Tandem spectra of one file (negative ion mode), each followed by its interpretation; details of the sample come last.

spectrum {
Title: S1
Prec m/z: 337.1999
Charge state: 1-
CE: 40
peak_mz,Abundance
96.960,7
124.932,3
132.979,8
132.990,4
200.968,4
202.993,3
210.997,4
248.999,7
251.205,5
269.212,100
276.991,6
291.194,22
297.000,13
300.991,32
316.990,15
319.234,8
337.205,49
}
The ion is C17H30NaO5-. This ion alone may not settle the call. The spectrum may be mixed. Eluted at 456 s.

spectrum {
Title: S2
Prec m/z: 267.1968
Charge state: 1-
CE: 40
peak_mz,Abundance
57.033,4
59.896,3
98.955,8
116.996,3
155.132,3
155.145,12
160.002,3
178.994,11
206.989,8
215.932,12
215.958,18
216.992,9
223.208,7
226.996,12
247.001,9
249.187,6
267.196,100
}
Ion formula probably C16H27O3-. Eluted at 458 s.

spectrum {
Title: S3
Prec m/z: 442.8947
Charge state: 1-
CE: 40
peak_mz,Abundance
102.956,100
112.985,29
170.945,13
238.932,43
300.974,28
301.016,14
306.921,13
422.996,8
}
Likely inorganic or metal-containing ion. Eluted at 458 s.

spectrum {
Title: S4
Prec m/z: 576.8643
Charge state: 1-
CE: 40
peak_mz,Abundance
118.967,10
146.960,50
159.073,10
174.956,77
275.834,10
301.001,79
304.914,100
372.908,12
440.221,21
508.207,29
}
Likely inorganic or metal-containing ion. The spectrum may be mixed. Eluted at 457 s.

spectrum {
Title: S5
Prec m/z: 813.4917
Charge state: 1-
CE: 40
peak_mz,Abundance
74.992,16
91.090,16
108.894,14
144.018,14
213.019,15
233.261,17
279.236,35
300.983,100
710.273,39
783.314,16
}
Ion formula probably C43H74O12P-. This ion alone may not settle the call. Some main peaks are unassigned, so the spectrum may be mixed. Eluted at 460 s.

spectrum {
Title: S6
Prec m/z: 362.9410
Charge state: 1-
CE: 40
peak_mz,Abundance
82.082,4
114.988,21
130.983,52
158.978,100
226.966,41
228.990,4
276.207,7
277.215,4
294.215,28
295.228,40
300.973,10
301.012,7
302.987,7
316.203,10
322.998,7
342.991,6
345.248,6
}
Likely inorganic or metal-containing ion. The spectrum may be mixed. Eluted at 460 s.

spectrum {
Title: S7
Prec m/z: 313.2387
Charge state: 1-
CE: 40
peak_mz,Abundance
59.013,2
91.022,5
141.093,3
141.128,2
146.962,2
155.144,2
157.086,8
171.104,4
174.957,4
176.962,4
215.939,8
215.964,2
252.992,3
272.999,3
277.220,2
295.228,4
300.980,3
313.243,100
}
Unassigned. Eluted at 459 s.

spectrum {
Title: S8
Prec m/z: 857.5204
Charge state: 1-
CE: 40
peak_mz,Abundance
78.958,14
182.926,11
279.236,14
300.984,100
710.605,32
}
Ion formula probably C45H78O13P-. A better scan would help confirm this. Eluted at 458 s.

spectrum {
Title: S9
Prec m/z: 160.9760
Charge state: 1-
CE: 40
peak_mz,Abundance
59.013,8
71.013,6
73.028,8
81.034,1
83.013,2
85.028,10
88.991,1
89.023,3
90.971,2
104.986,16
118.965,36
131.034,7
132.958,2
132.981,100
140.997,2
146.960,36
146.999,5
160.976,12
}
Mass differences fit CO to 132.981, C2H2O to 118.965. Eluted at 456 s.

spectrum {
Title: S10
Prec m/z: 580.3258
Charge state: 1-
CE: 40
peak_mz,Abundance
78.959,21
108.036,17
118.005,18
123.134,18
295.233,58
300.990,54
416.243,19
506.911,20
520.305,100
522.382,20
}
The ion is C27H51NO10P-. A better scan would help confirm this. Eluted at 458 s.

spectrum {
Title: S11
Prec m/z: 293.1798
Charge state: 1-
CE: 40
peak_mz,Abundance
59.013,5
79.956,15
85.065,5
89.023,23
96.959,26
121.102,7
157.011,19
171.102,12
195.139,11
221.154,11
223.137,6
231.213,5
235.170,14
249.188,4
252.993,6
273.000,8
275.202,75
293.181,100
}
Ion formula probably C14H29O4S-. The call may need more than this one scan. The spectrum may be mixed. Eluted at 461 s.

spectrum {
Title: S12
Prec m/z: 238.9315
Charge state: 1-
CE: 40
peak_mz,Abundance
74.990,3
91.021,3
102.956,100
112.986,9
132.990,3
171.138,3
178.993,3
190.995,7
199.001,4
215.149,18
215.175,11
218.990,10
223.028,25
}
Reads as salt cluster ion (C3H3O6ClNa3-). Eluted at 461 s.

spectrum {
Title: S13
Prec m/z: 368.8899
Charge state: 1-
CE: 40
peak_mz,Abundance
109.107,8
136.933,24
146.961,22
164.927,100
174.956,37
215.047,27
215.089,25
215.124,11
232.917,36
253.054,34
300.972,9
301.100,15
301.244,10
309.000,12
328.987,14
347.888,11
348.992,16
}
Likely inorganic or metal-containing ion. The spectrum may be mixed. Eluted at 458 s.

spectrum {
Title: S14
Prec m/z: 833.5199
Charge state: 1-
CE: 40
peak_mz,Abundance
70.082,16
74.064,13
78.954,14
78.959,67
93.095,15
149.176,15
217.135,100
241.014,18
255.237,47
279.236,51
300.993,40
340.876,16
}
Probably PI 34:2, C43H79O13P, as [M-H]-. Eluted at 458 s.

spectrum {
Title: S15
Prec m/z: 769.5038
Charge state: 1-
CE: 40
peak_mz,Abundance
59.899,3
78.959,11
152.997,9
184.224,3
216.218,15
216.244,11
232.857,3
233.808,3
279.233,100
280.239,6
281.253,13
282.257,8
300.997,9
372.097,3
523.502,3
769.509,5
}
The ion is C42H74O10P-. A better scan would help confirm this. Eluted at 456 s.

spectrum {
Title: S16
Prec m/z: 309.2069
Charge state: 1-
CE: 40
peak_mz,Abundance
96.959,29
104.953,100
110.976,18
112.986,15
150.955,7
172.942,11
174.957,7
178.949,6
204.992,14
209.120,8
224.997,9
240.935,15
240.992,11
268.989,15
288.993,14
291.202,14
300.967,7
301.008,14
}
Ion formula probably C18H29O4-. A better scan would help confirm this. Some main peaks are unassigned, so the spectrum may be mixed. The spectrum may be mixed. Eluted at 460 s.

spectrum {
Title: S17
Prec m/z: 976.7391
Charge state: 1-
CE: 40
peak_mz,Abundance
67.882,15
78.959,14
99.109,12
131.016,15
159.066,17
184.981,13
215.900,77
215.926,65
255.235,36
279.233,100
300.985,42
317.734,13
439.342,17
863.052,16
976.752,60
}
Ion formula probably C57H103NO9P-. A better scan would help confirm this. Eluted at 458 s.

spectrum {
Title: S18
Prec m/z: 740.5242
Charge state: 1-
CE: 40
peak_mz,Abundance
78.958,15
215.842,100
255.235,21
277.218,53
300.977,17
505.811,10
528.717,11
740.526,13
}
Ion formula probably C41H75NO8P-. Eluted at 460 s.

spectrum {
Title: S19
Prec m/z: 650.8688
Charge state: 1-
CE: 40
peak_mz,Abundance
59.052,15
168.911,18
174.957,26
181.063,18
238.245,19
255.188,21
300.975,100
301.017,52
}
Likely inorganic or metal-containing ion. A better scan would help confirm this. Eluted at 457 s.

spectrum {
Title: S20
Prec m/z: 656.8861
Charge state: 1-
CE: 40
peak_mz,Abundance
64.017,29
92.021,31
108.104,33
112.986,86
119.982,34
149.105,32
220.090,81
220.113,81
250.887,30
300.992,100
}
Likely inorganic or metal-containing ion. A better scan would help confirm this. Eluted at 457 s.

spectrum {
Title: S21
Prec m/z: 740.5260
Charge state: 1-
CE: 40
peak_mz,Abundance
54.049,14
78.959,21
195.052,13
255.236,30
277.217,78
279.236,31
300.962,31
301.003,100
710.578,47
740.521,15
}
Ion formula probably C41H75NO8P-. Eluted at 457 s.

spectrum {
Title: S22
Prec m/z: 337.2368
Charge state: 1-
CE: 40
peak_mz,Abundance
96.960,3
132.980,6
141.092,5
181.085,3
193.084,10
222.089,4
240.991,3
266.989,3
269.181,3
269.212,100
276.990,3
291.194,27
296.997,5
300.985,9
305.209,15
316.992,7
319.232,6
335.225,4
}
Ion formula probably C18H34NaO4-. This ion alone may not settle the call. The spectrum may be mixed. Eluted at 461 s.

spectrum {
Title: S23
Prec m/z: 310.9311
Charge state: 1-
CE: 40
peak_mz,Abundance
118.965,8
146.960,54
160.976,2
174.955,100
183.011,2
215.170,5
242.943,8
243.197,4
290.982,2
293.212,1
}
Likely inorganic or metal-containing ion. Eluted at 458 s.

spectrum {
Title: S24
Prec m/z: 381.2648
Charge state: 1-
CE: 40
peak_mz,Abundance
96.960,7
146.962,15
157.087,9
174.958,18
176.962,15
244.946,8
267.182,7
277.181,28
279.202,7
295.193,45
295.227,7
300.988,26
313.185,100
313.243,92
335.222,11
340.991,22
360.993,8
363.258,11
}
Ion formula probably C22H37O5-. A better scan would help confirm this. Some main peaks are unassigned, so the spectrum may be mixed. The spectrum may be mixed. Eluted at 460 s.

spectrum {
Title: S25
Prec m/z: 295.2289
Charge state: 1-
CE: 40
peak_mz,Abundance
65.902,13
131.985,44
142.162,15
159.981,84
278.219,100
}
Ion formula probably C18H31O3-. This ion alone may not settle the call. Some main peaks are unassigned, so the spectrum may be mixed. Eluted at 456 s.

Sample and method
Species: Triticum aestivum
Instrument: Thermo Q Exactive HF-X Orbitrap
Method: negative polarity, C18
Material: grain
Extract: 80% methanol
Strain: Zhoumai 22
Run details: cultivar: ZM22; sample source: wheat grains
Data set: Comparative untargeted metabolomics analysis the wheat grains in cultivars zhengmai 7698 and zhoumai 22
